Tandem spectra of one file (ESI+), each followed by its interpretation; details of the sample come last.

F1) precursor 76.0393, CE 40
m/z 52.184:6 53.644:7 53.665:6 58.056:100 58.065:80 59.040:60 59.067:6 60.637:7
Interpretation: Ion formula C2H6NO2+; adduct and structure open. Much of the strong signal is not assigned to this ion. The spectrum may be mixed. It comes off at 126 s.

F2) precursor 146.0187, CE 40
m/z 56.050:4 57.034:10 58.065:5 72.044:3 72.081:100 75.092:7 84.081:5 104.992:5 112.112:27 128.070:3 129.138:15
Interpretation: Unassigned. The spectrum may be mixed. It comes off at 135 s.

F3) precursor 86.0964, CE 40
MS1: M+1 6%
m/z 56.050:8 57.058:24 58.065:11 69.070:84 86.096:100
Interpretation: Ion C5H12N+, likely [M+H]+ of C5H11N; structure open. It comes off at 155 s.
Peaks: 86.096 = C5H12N+ precursor | 69.070 = C5H9+ loss of NH3 | 58.065 = C3H8N+ loss of C2H4 | 56.050 = C3H6N+ loss of C2H6

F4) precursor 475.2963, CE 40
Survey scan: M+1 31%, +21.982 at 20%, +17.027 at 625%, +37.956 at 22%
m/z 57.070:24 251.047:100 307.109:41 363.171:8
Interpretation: [M+H]+ of C28H43O4P; best candidate, uncertain: bis(2,4-ditert-butylphenyl) hydrogen phosphate, CC(C)(C)c1ccc(OP(=O)(O)Oc2ccc(C(C)(C)C)cc2C(C)(C)C)c(C(C)(C)C)c1. Likely class: Organic phosphoric acids and derivatives. It comes off at 160 s.
Candidates for C28H43O4P [M+H]+, with the chance of each: bis(2,4-ditert-butylphenyl) hydrogen phosphate, CC(C)(C)c1ccc(OP(=O)(O)Oc2ccc(C(C)(C)C)cc2C(C)(C)C)c(C(C)(C)C)c1: 52% | something else: 48%
Peaks: 363.171 = C20H28O4P+ | 307.109 = C16H20O4P+ | 251.047 = C12H12O4P+ | 57.070 = C4H9+

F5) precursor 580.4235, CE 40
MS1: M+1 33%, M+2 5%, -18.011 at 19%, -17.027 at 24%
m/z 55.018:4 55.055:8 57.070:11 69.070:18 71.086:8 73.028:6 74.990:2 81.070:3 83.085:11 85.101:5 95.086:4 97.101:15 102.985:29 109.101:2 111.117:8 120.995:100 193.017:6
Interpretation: By mass alone: 111.117 C8H15+, 97.101 C7H13+, 85.101 C6H13+, 83.085 C6H11+, 73.028 C3H5O2+, 71.086 C5H11+, 69.070 C5H9+, 57.070 C4H9+, 55.055 C4H7+. Ranked ion formulas (unconfirmed): C30H62NO7S+ 0.35. It comes off at 177 s.

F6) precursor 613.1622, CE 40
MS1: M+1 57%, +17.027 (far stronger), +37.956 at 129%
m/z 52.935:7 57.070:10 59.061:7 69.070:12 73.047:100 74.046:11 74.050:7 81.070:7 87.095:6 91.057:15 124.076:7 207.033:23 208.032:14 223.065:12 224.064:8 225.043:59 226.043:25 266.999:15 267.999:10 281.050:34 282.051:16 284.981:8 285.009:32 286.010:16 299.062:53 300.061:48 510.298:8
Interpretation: By mass alone: 124.076 C7H10NO+, 81.070 C6H9+, 69.070 C5H9+, 59.061 C2H7N2+, 57.070 C4H9+. It comes off at 179 s.

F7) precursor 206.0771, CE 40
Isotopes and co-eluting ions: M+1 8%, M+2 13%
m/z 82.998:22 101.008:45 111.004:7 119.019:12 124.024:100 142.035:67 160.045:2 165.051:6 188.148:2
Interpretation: Likely magnesium adduct ion: MgC8H12N3O2+. It comes off at 210 s.

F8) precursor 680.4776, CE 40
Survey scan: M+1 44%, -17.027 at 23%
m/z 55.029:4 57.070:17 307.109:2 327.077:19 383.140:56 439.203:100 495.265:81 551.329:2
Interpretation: Likely Tris(2,4-di-tert-butylphenyl)phosphate, CC(C)(C)c1ccc(OP(=O)(Oc2ccc(C(C)(C)C)cc2C(C)(C)C)Oc2ccc(C(C)(C)C)cc2C(C)(C)C)c(C(C)(C)C)c1 (C42H63O4P, [M+NH4]+). Likely class: Organic phosphoric acids and derivatives. It comes off at 241 s.
Candidates for C42H63O4P [M+NH4]+, with the chance of each: Tris(2,4-di-tert-butylphenyl)phosphate, CC(C)(C)c1ccc(OP(=O)(Oc2ccc(C(C)(C)C)cc2C(C)(C)C)Oc2ccc(C(C)(C)C)cc2C(C)(C)C)c(C(C)(C)C)c1: 78% | something else: 22%
Peaks: 495.265 = C30H40O4P+ | 439.203 = C26H32O4P+ | 383.140 = C22H24O4P+ | 327.077 = C18H16O4P+ | 57.070 = C4H9+ (*C(C)(C)C)

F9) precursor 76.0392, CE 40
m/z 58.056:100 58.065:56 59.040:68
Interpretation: Ion formula C2H6NO2+; adduct and structure open. Much of the strong signal is not assigned to this ion. The spectrum may be mixed. It comes off at 269 s.

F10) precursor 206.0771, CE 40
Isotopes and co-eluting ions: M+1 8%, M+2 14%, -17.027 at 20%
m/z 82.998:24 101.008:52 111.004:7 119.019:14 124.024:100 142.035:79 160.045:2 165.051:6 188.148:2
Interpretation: Likely magnesium adduct ion: MgC8H12N3O2+. It comes off at 270 s.

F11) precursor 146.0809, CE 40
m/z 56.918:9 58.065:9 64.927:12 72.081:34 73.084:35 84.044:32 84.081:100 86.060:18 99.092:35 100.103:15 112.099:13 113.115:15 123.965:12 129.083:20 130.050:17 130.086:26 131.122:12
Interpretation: Ion C6H12NO3+, likely [M+H]+ of C6H11NO3; structure open. The spectrum may be mixed. It comes off at 272 s.
Peaks: 130.050 = C5H8NO3+ loss of CH4 | 86.060 = C4H8NO+ loss of C2H4O2 | 84.081 = C5H10N+ loss of CH2O3 | 84.044 = C4H6NO+ loss of C2H6O2 | 72.081 = C4H10N+ loss of C2H2O3 | 58.065 = C3H8N+ loss of C3H4O3

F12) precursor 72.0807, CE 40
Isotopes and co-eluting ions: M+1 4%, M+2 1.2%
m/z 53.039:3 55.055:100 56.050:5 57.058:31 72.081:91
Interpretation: Ion formula C4H10N+; adduct and structure open. It comes off at 286 s.
Peaks: 72.081 = C4H10N+ precursor | 56.050 = C3H6N+ loss of CH4 | 55.055 = C4H7+ loss of NH3

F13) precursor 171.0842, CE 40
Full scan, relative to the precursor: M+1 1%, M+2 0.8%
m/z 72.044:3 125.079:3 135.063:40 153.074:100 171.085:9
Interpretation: Ion formula C8H12NO3+; adduct and structure open. What was isolated is the M+1 isotope of that ion. It comes off at 323 s.

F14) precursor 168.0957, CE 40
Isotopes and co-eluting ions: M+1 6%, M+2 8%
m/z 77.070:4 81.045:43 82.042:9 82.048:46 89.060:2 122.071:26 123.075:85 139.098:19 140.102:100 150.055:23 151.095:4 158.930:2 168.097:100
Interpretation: Ion formula C7H11N4O+; adduct and structure open. What was isolated is the M+1 isotope of that ion. It comes off at 357 s.

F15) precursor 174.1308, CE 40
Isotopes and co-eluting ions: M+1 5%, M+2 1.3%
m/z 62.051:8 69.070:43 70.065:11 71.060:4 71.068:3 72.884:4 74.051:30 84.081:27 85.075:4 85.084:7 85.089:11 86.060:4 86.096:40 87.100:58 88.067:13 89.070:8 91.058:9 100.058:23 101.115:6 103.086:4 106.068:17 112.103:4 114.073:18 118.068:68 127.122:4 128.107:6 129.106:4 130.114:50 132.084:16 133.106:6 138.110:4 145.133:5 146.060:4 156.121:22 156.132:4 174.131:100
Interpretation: Tentative composition C9H20NS+. The call may need more than this one scan. It comes off at 371 s.
Peaks: 174.131 = C9H20NS+ precursor | 132.084 = C6H14NS+ loss of C3H6 | 118.068 = C5H12NS+ loss of C4H8 | 106.068 = C4H12NS+ loss of C5H8 | 91.058 = C4H11S+ loss of C5H9N | 86.096 = C5H12N+ loss of C4H8S | 84.081 = C5H10N+ loss of C4H10S | 70.065 = C4H8N+ | 69.070 = C5H9+

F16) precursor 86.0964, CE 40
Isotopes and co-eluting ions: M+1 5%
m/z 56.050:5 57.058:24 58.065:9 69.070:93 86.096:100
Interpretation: Ion C5H12N+, likely [M+H]+ of C5H11N; structure open. It comes off at 383 s.
Peaks: 86.096 = C5H12N+ precursor | 69.070 = C5H9+ loss of NH3 | 58.065 = C3H8N+ loss of C2H4 | 56.050 = C3H6N+ loss of C2H6

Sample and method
Organism or sample type: Mus musculus
Acquired on: Thermo Q Exactive Orbitrap
Preparation in this study: Organoids washed in PBS, flash-frozen; extracted with 80% methanol and freeze-thaw, speedvac dried, resuspended in 80% acetonitrile; HILIC (XBridge BEH Amide) Q Exactive Orbitrap, polarity switching, m/z 60-900, data-dependent MS2.
Material: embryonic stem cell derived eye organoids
Treatment: none (no isotopic labeling)
Genotype: wild type
Strain: Rx-GFP knock-in EB5 embryonic stem cell line
Extract: 80% methanol
Study: Natural abundance of isotopic metabolite detection in mouse eye orgnaoids.
Accession: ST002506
